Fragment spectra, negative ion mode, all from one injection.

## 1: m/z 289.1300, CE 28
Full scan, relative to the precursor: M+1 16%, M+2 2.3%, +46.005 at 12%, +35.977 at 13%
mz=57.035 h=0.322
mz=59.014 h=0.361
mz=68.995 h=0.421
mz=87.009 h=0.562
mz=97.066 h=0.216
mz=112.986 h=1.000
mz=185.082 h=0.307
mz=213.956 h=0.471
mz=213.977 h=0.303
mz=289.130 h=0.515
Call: Best ion formula, uncertain: C13H21O7-. Another ion of the same compound would help confirm this. RT 840 s.

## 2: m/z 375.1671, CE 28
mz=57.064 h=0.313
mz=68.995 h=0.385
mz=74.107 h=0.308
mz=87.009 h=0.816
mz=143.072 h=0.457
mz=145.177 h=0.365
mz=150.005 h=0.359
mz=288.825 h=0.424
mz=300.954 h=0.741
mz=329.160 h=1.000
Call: Best ion formula, uncertain: C17H27O9-. Some main peaks are unassigned, so the spectrum may be mixed. The spectrum may be mixed. RT 839 s.

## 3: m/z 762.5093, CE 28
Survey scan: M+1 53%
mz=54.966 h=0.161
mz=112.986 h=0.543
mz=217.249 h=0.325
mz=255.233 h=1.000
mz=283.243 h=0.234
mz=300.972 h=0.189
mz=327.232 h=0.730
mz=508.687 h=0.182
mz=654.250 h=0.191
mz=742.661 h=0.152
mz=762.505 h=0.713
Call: Probably PE 38:6, C43H74NO8P, as [M-H]-. This scan alone may not settle the call. Estimated probability 0.89. RT 846 s.
Peak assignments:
255.233: C16H31O2-
283.243: C21H31-
327.232: C15H36O5P-
762.505: precursor

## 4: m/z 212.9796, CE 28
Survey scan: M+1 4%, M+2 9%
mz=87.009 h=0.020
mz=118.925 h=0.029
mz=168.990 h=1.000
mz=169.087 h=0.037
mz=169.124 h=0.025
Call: [M-H]- of C4HF7O2; best candidate, uncertain: PFBA, O=C(O)C(F)(F)C(F)(F)C(F)(F)F. Class: Alkyl halides. Estimated probability 0.58. RT 850 s.
Chance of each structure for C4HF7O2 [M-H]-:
PFBA, O=C(O)C(F)(F)C(F)(F)C(F)(F)F, p=58%
something else, p=42%
Peak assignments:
168.990: C3F7- (loss of CO2)

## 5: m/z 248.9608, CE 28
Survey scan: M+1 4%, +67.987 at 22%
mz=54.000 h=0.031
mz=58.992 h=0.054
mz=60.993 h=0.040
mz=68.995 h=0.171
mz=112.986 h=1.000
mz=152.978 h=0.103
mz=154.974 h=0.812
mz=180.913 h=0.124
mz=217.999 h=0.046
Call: Reads as inorganic or metal-containing ion. Estimated probability 0.80. RT 838 s.

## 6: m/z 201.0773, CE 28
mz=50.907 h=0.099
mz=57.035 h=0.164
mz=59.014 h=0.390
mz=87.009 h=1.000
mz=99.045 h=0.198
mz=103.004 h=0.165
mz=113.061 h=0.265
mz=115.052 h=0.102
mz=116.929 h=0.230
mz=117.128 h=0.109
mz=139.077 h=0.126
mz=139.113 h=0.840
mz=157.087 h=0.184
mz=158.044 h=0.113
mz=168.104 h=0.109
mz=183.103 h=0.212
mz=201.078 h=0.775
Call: Best ion formula, uncertain: C9H13O5-. This scan alone may not settle the call. Estimated probability 0.83. The spectrum may be mixed. RT 838 s.
Peak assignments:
57.035: C3H5O-
59.014: C2H3O2-
87.009: C3H3O3-
99.045: C5H7O2-
103.004: C3H3O4- (loss of C6H10O)
113.061: C6H9O2- (loss of C3H4O3)
139.077: C8H11O2- (loss of CH2O3)
157.087: C8H13O3- (loss of CO2)
201.078: precursor

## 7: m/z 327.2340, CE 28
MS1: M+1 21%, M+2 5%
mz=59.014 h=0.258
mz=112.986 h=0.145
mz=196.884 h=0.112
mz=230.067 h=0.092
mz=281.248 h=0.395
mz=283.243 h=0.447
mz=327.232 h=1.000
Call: A weak lead: FA 22:6, C22H32O2, [M-H]-. RT 848 s.

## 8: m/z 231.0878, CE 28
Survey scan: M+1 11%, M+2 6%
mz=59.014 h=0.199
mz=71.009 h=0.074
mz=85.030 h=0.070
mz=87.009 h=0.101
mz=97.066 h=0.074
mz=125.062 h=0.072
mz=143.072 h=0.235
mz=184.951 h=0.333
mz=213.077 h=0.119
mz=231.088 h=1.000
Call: Composition C10H15O6-; not identified further. Estimated probability 0.99. RT 842 s.
Peak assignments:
59.014: C2H3O2-
85.030: C4H5O2-
87.009: C3H3O3-
97.066: C6H9O-
143.072: C7H11O3- (loss of C3H4O3)
213.077: C10H13O5- (loss of H2O)
231.088: precursor

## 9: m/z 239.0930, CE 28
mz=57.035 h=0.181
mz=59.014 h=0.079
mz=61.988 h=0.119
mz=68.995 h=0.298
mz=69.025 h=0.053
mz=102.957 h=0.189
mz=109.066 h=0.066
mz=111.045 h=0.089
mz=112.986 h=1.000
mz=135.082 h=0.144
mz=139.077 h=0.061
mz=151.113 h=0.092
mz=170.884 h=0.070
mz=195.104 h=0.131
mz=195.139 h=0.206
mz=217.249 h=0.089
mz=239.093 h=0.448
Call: Best ion formula, uncertain: C12H15O5-. Some main peaks are unassigned, so the spectrum may be mixed. The spectrum may be mixed. RT 838 s.

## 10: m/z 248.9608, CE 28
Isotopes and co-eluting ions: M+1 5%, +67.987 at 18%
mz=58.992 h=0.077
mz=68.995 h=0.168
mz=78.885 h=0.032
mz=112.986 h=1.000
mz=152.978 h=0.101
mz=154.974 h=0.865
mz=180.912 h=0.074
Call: Reads as inorganic or metal-containing ion. Estimated probability 0.80. RT 846 s.

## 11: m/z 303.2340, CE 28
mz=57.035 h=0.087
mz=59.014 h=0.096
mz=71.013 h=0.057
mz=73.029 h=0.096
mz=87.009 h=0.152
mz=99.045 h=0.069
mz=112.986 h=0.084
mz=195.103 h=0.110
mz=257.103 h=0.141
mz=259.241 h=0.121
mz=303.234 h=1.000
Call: Best ion formula, uncertain: C20H31O2-. This scan alone may not settle the call. The spectrum may be mixed. RT 845 s.

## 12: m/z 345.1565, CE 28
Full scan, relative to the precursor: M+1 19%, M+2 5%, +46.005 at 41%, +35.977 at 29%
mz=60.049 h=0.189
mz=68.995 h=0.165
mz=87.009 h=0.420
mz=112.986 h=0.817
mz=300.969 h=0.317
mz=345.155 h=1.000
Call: Best ion formula, uncertain: C16H25O8-. This scan alone may not settle the call. RT 847 s.

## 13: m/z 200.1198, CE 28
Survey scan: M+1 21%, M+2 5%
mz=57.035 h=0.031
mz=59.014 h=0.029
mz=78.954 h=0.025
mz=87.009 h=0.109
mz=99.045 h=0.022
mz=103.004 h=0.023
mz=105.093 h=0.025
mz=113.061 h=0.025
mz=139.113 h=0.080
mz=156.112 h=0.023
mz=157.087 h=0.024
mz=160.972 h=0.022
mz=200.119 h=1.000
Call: Fragments with one fitting formula: 139.113 C9H15O-. RT 850 s.

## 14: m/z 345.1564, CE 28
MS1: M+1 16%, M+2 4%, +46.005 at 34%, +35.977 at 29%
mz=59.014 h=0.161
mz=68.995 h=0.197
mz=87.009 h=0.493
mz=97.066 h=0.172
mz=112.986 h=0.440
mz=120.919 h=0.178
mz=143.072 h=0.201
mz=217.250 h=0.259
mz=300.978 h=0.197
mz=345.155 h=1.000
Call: Best ion formula, uncertain: C16H25O8-. This scan alone may not settle the call. RT 839 s.

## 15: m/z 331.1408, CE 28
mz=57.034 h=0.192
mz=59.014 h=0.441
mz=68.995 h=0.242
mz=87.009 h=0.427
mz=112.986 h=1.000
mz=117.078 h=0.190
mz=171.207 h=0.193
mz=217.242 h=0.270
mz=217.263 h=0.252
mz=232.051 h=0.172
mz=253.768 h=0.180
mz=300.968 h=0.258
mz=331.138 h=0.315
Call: Best ion formula, uncertain: C15H23O8-. Another ion of the same compound would help confirm this. Some main peaks are unassigned, so the spectrum may be mixed. The spectrum may be mixed. RT 849 s.

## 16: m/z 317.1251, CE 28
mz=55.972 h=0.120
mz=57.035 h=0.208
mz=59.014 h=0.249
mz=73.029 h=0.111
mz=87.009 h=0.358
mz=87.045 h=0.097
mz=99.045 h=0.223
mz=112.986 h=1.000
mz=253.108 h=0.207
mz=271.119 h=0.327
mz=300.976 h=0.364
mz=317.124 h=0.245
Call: Best ion formula, uncertain: C14H21O8-. This spectrum alone may not be enough to confirm it. Estimated probability 0.81. The spectrum may be mixed. RT 843 s.
Peak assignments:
57.035: C3H5O-
59.014: C2H3O2-
73.029: C3H5O2-
87.009: C3H3O3-
87.045: C4H7O2-
99.045: C5H7O2-
253.108: C13H17O5- (loss of CH2O2 + H2O)
271.119: C13H19O6- (loss of CH2O2)
317.124: precursor

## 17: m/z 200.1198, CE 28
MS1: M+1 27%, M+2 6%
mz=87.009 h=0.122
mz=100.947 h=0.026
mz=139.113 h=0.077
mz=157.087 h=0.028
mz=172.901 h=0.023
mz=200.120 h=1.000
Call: Fragments with one fitting formula: 139.113 C9H15O-. RT 842 s.

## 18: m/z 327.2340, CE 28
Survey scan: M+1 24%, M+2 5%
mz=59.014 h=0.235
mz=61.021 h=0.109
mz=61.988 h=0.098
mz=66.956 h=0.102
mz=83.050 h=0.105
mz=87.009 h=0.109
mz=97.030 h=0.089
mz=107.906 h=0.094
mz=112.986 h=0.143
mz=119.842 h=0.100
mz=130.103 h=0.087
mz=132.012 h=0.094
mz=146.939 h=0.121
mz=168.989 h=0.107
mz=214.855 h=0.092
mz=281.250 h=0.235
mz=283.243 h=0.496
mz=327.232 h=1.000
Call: Composition C22H31O2-; not identified further. This scan alone may not settle the call. RT 841 s.

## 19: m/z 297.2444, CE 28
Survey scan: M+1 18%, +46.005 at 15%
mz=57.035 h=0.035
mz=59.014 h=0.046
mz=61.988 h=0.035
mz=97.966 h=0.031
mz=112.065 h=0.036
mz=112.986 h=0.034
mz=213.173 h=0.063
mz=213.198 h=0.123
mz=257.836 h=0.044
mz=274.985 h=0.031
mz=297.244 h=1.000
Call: Best ion formula, uncertain: C18H33O3-. RT 845 s.

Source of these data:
Organism: Mus musculus
Acquired on: Thermo Q Exactive HF hybrid Orbitrap
Run details: material: liver; medium: standard chow diet
Project: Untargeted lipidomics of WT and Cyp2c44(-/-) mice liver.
